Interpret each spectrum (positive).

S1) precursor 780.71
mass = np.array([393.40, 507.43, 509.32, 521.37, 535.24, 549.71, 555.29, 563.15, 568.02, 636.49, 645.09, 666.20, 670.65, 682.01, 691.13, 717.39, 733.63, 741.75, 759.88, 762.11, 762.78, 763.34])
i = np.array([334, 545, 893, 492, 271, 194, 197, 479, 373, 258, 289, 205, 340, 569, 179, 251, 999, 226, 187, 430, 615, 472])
Ion formula probably C48H94NO6+. Observed at 3562 s.

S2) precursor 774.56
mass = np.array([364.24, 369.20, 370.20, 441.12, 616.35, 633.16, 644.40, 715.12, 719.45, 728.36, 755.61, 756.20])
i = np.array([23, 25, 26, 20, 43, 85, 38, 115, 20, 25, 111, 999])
Ion formula probably C42H81NO9P+. Observed at 907 s.

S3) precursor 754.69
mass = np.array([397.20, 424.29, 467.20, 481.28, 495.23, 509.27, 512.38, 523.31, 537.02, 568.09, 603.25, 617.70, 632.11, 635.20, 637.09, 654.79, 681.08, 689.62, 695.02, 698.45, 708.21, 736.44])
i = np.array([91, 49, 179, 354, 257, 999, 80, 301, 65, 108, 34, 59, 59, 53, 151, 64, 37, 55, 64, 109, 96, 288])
Ion formula probably C46H92NO6+. A better scan would help confirm this. Observed at 3531 s.

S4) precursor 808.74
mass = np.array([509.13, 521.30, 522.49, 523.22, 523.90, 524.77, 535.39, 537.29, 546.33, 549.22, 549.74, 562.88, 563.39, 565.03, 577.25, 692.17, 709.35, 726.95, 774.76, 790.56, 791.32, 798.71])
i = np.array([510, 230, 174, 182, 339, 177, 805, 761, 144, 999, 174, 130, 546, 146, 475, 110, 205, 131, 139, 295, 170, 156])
Ion formula probably C50H98NO6+. A better scan would help confirm this. Observed at 3910 s.

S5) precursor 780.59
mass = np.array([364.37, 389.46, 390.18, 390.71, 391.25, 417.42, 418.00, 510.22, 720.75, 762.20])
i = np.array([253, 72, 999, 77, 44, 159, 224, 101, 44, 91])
Ion formula probably C45H83NO7P+. A better scan would help confirm this. (p = 0.72). Observed at 1823 s.

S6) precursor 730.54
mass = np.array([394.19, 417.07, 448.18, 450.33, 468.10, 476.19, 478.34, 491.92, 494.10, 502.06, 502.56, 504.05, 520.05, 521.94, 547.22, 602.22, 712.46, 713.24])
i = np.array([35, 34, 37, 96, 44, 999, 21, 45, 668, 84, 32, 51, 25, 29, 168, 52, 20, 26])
Ion formula probably C40H77NO8P+. A better scan would help confirm this. Observed at 1133 s.

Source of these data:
Species: Homo sapiens
Preparation in this study: Lipid extraction from cultured fibroblasts; lipidomics by LC-MS.
Material: fibroblast cells
Genotype: PEX3 knockdown
Treatment: mock infection
Project: MetaboLights MTBLS652 - GNPS Infection-Induced Peroxisome Biogenesis Is a Metabolic Strategy for Herpesvirus Replication
Tags: GNPS Metabolomics MetaboLights
